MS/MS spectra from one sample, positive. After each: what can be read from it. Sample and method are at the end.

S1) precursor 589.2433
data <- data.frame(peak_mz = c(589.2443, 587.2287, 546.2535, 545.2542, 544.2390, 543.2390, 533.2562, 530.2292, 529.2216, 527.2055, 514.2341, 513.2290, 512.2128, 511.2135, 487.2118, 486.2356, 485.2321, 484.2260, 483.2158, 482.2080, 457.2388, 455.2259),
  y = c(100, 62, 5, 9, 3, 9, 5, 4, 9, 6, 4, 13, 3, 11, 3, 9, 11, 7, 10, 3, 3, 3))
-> Tentative composition C35H33N4O5+. Retention time: 518 s.

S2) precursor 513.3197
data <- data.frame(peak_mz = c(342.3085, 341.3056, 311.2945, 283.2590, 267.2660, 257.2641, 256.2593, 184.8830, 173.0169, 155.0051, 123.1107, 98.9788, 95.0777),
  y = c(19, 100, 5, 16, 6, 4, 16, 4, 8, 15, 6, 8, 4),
  label = c(NA, "C21H41O3+", "C20H39O2+", NA, NA, NA, NA, NA, NA, NA, NA, NA, NA))
-> Tentatively the lipid LPG 18:0 (C24H49O9P, [M+H]+). This scan alone may not settle the call. Retention time: 521 s.

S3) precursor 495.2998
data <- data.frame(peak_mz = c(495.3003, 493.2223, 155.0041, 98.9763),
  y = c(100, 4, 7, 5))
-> Tentative composition C33H39N2O2+. This scan alone may not settle the call. Retention time: 559 s.

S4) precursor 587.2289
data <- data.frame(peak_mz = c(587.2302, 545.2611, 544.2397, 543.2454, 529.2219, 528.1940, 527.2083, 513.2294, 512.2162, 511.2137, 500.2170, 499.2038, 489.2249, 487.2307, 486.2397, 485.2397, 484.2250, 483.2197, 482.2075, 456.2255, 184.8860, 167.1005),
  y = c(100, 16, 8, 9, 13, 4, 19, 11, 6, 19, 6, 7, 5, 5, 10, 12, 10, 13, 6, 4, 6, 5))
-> Neutral losses: C2H4O2 to 527.2083, C2H2O3 to 513.2294. Retention time: 525 s.

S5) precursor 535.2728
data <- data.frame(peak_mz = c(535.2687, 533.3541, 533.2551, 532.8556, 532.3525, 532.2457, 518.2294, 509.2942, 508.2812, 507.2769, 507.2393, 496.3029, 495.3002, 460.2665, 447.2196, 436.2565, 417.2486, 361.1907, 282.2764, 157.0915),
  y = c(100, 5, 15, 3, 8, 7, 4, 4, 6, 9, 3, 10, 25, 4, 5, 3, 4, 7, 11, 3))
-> Neutral losses: CO to 507.2769, C2H4 to 507.2393. Retention time: 557 s.

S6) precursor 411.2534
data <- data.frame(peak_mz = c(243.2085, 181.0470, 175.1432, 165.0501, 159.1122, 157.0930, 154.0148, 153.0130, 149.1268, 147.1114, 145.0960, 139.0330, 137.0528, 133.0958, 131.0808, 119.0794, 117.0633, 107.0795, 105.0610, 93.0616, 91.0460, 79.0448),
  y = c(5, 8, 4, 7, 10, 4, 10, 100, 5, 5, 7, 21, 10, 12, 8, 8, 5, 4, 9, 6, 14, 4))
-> Ion formula C26H35O4+; adduct and structure open. This scan alone may not settle the call. Some main peaks are unassigned, so the spectrum may be mixed. Retention time: 476 s.

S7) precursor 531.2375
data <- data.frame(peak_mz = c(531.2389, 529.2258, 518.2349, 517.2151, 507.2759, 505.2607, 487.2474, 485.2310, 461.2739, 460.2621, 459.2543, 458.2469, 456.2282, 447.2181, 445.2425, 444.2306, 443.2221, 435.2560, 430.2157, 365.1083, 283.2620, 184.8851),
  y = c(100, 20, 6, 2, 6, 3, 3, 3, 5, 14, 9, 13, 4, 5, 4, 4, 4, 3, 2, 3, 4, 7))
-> Neutral losses: CO2 to 487.2474, CH2O2 to 485.2310. Retention time: 544 s.

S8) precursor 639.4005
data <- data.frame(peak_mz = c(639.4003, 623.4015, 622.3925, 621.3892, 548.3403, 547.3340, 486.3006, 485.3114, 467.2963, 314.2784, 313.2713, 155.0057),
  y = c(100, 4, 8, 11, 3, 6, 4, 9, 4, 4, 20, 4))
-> Ion formula C40H56NaO5+; adduct and structure open. This scan alone may not settle the call. Retention time: 461 s.

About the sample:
Organism or sample type: Kyphosus cinerascens
Instrument: maXis
Preparation in this study: Gut section extracts analysed by untargeted LC-MS/MS on a maXis qTOF instrument; extraction blanks included.
Sample: treatment: wild diet; material: gut (foregut or midgut); setting: wild-caught
Title: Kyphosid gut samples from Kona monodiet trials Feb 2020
